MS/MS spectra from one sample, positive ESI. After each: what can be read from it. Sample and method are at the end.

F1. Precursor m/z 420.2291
>30%: 166.086 [C9H12NO2+] / 295.144 [C18H19N2O2+]
5-30%: 130.064 [C9H8N+] / 180.103 [C10H14NO2+] / 296.148
<5%: 167.090 / 280.120
What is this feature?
Best ion formula, uncertain: C25H30N3O3+. (p = 0.61). RT 5.2 min.

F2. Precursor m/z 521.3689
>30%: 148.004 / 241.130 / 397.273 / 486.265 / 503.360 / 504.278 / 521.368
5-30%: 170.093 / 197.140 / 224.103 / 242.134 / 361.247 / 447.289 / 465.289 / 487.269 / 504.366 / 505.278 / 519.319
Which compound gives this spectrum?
Likely formula C28H48N4O5 ([M+H]+, ion C28H49N4O5+). RT 5.2 min.

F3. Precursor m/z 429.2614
>30%: 85.029 [C4H5O2+] / 287.221 [C16H31O4+]
5-30%: 121.101 [C9H13+] / 135.116 [C10H15+] / 139.112 [C9H15O+] / 144.104 / 205.196 / 223.207 / 241.145 / 251.200 [C16H27O2+] / 269.213 / 288.220 / 325.233 / 337.259 / 353.234 [C20H33O5+] / 355.269 / 427.244 / 429.259 [C24H38NaO5+ precursor]
Identity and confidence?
Best ion formula, uncertain: C24H38NaO5+. This scan alone may not settle the call. (p = 0.86). RT 5.3 min.

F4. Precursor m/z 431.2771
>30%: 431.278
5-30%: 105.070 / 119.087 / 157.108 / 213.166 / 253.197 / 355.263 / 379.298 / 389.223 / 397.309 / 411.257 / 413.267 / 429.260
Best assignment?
Ion formula C24H40NaO5+; adduct and structure open. RT 5.5 min.

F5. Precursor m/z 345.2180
>30%: 146.060 [C9H8NO+] / 180.102 [C10H14NO2+] / 284.200 [C19H26NO+] / 285.197 [C18H25N2O+] / 345.217 [C20H29N2O3+ precursor]
5-30%: 147.055 [C8H7N2O+] / 161.073 / 170.063 / 172.040 [C10H6NO2+] / 184.076 [C12H10NO+] / 187.083 / 201.069 / 205.062 [C10H9N2O3+] / 206.068 [C10H10N2O3+•] / 216.065 [C12H10NO3+] / 219.078 / 286.199 / 329.118
Identity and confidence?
Likely formula C20H28N2O3 ([M+H]+, ion C20H29N2O3+). This scan alone may not settle the call. (p = 0.79). RT 5.5 min.

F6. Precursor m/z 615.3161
>30%: 202.084 [C10H13NNaO2+] / 313.153 [C16H22N2NaO3+] / 325.152 / 615.315 [C33H44N4NaO6+ precursor]
5-30%: 146.057 [C7H9NNaO+] / 180.104 / 203.086 / 314.155 / 326.156 / 490.230 [C26H33N3NaO5+]
<5%: 190.083 / 281.163 [C16H22N2NaO+] / 303.171 / 347.131 / 367.167
Identity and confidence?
Likely Urobilinogen, CCC1=C(C)C(Cc2[nH]c(Cc3[nH]c(CC4NC(=O)C(C)=C4CC)c(C)c3CCC(=O)O)c(CCC(=O)O)c2C)NC1=O (C33H44N4O6, [M+Na]+). (p = 0.72). RT 5.5 min.
Ranked candidates for C33H44N4O6 [M+Na]+: 72% Urobilinogen, CCC1=C(C)C(Cc2[nH]c(Cc3[nH]c(CC4NC(=O)C(C)=C4CC)c(C)c3CCC(=O)O)c(CCC(=O)O)c2C)NC1=O | 8% CCC1=C(C)C(Cc2[nH]c(Cc3[nH]c(CC4NC(=O)C(CC)=C4C)c(C)c3CCC(=O)O)c(CCC(=O)O)c2C)NC1=O | 20% other

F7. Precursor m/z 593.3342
>30%: 180.102 [C10H14NO2+] / 303.171 [C17H23N2O3+]
5-30%: 124.076 [C7H10NO+] / 181.106 / 304.174 / 343.166 [C19H23N2O4+] / 344.173 / 468.250 [C26H34N3O5+]
Best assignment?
Tentatively Urobilinogen, CCC1=C(C)C(Cc2[nH]c(Cc3[nH]c(CC4NC(=O)C(C)=C4CC)c(C)c3CCC(=O)O)c(CCC(=O)O)c2C)NC1=O (C33H44N4O6, [M+H]+). Likely class: Tetrapyrroles and derivatives. (p = 0.65). RT 5.5 min.
Ranked candidates for C33H44N4O6 [M+H]+: 65% Urobilinogen, CCC1=C(C)C(Cc2[nH]c(Cc3[nH]c(CC4NC(=O)C(C)=C4CC)c(C)c3CCC(=O)O)c(CCC(=O)O)c2C)NC1=O | 6% CCC1=C(C)C(Cc2[nH]c(Cc3[nH]c(CC4NC(=O)C(CC)=C4C)c(C)c3CCC(=O)O)c(CCC(=O)O)c2C)NC1=O | 29% other

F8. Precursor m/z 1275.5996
>30%: 109.029 [C6H5O2+] / 169.050 [C8H9O4+] / 331.103 [C14H19O9+]
5-30%: 127.039 [C6H7O3+] / 141.018 [C6H5O4+] / 170.053 / 211.060 [C10H11O5+] / 271.081 [C12H15O7+] / 332.106 / 421.348 [C30H45O+] / 439.357 [C30H47O2+] / 457.365
<5%: 139.038 / 163.062 / 422.351 / 440.358 / 458.369
Best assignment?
[M+H]+ of C61H94O28; probably Soyasaponin Af, CC(=O)OCC1OC(OC2C(O)COC(OC3C(O)C(C)(C)CC4C5=CCC6C7(C)CCC(OC8OC(C(=O)O)C(O)C(O)C8OC8OC(CO)C(O)C(O)C8O)C(C)(CO)C7CCC6(C)C5(C)CCC43C)C2O)C(OC(C)=O)C(OC(C)=O)C1OC(C)=O or a near isomer. (p = 0.78). RT 5.2 min.
Ranked candidates for C61H94O28 [M+H]+: 78% Soyasaponin Af, CC(=O)OCC1OC(OC2C(O)COC(OC3C(O)C(C)(C)CC4C5=CCC6C7(C)CCC(OC8OC(C(=O)O)C(O)C(O)C8OC8OC(CO)C(O)C(O)C8O)C(C)(CO)C7CCC6(C)C5(C)CCC43C)C2O)C(OC(C)=O)C(OC(C)=O)C1OC(C)=O | 22% other

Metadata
Organism: Acinonyx jubatus
Instrument: maXis
Method: C18 positive ESI maXis
Time: DAY 21
Health: healthy
Material: feces
Dataset: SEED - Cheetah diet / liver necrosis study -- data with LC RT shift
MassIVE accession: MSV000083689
